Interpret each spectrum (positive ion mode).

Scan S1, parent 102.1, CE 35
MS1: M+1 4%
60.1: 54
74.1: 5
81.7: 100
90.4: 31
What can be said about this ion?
Tentative composition C5H12NO+. This scan alone may not settle the call. RT 37.8 min.

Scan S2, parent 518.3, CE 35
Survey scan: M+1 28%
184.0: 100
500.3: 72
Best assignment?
Ion formula C26H49NO7P+; adduct and structure open. This scan alone may not settle the call. RT 37.8 min.

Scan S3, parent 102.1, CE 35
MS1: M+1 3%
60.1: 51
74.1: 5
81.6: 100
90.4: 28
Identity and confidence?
Tentative composition C5H12NO+. This scan alone may not settle the call. RT 37.8 min.

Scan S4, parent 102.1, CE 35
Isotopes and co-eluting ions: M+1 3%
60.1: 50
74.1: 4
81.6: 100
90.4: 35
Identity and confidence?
Tentative composition C5H12NO+. This scan alone may not settle the call. RT 37.9 min.

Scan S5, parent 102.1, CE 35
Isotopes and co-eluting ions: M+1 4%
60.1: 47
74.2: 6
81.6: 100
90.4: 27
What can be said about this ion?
Tentative composition C5H12NO+. This scan alone may not settle the call. RT 38.0 min.

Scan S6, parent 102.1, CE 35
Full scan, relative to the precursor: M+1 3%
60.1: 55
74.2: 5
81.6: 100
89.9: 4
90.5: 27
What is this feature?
Tentative composition C5H12NO+. This scan alone may not settle the call. RT 38.1 min.

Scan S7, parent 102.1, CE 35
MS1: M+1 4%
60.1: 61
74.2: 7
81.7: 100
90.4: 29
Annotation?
Tentative composition C5H12NO+. This scan alone may not settle the call. RT 38.2 min.

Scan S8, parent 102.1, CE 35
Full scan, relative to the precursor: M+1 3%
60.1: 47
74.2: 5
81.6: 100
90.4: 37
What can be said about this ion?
Tentative composition C5H12NO+. This scan alone may not settle the call. RT 38.3 min.

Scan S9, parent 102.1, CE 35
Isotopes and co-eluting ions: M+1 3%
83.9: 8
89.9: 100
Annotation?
Tentative composition C5H12NO+. This scan alone may not settle the call. RT 38.4 min.

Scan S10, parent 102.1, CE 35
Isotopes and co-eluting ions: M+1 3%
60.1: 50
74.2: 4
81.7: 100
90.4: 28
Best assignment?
Ion formula C5H12NO+; adduct and structure open. This scan alone may not settle the call. RT 38.6 min.

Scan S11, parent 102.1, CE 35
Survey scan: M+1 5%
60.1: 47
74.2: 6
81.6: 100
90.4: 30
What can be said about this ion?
Tentative composition C5H12NO+. This scan alone may not settle the call. RT 38.6 min.

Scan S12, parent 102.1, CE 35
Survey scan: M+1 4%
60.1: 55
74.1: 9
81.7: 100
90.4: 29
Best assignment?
Ion formula C5H12NO+; adduct and structure open. This scan alone may not settle the call. RT 38.7 min.

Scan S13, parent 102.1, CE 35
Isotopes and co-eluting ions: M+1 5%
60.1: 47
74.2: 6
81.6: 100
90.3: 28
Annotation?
Ion formula C5H12NO+; adduct and structure open. This scan alone may not settle the call. RT 38.7 min.

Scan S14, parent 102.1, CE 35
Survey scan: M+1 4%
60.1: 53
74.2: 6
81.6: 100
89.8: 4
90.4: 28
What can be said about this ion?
Tentative composition C5H12NO+. This scan alone may not settle the call. RT 38.8 min.

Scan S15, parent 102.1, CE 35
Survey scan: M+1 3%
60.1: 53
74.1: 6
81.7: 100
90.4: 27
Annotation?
Tentative composition C5H12NO+. This scan alone may not settle the call. RT 39.0 min.

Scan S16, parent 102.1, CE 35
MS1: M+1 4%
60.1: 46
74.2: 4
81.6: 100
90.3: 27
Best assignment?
Ion formula C5H12NO+; adduct and structure open. This scan alone may not settle the call. RT 39.1 min.

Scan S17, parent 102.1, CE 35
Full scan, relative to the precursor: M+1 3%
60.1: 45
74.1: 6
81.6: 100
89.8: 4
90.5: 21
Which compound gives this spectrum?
Ion formula C5H12NO+; adduct and structure open. This scan alone may not settle the call. RT 39.2 min.

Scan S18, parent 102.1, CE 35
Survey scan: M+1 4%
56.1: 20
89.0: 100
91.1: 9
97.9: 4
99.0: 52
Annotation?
Tentative composition C5H12NO+. This scan alone may not settle the call. RT 39.4 min.

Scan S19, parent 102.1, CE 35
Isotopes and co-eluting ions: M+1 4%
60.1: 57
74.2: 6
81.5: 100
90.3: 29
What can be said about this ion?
Tentative composition C5H12NO+. This scan alone may not settle the call. RT 39.4 min.

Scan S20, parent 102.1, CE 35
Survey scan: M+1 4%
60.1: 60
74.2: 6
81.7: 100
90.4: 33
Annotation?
Tentative composition C5H12NO+. This scan alone may not settle the call. RT 39.5 min.

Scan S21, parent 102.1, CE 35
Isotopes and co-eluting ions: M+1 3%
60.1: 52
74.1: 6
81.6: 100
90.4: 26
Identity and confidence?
Tentative composition C5H12NO+. This scan alone may not settle the call. RT 39.5 min.

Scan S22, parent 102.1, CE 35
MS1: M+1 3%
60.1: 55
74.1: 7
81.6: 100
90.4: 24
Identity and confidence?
Tentative composition C5H12NO+. This scan alone may not settle the call. RT 39.6 min.

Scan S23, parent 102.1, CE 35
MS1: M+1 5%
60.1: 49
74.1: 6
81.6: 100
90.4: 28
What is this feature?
Tentative composition C5H12NO+. This scan alone may not settle the call. RT 39.7 min.

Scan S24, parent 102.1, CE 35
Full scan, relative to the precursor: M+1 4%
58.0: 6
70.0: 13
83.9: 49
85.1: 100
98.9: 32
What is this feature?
Tentative composition C5H12NO+. This scan alone may not settle the call. RT 39.9 min.

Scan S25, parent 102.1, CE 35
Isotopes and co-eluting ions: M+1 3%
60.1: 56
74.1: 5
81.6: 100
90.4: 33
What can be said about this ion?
Tentative composition C5H12NO+. This scan alone may not settle the call. RT 40.0 min.

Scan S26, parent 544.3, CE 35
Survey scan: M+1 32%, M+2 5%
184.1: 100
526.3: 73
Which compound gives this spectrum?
Tentative composition C28H51NO7P+. This scan alone may not settle the call. RT 40.3 min.

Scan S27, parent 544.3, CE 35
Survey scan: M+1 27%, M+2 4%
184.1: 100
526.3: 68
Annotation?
Tentative composition C28H51NO7P+. This scan alone may not settle the call. Estimated probability 0.75. RT 40.3 min.

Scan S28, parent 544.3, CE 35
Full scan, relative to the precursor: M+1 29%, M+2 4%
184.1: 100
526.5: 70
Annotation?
Tentative composition C28H51NO7P+. This scan alone may not settle the call. Estimated probability 0.75. RT 40.4 min.

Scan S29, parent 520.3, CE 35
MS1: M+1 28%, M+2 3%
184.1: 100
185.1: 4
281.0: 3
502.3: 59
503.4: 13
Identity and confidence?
Tentative composition C26H51NO7P+. This scan alone may not settle the call. RT 40.4 min.

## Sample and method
Listed for the study as a whole: Physcomitrium patens, blank sample
Mass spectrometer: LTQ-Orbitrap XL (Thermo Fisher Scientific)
Sample: treatment: 18O treatment; tissue: gametophore; organism: Physcomitrium patens; strain: Gransden
Title: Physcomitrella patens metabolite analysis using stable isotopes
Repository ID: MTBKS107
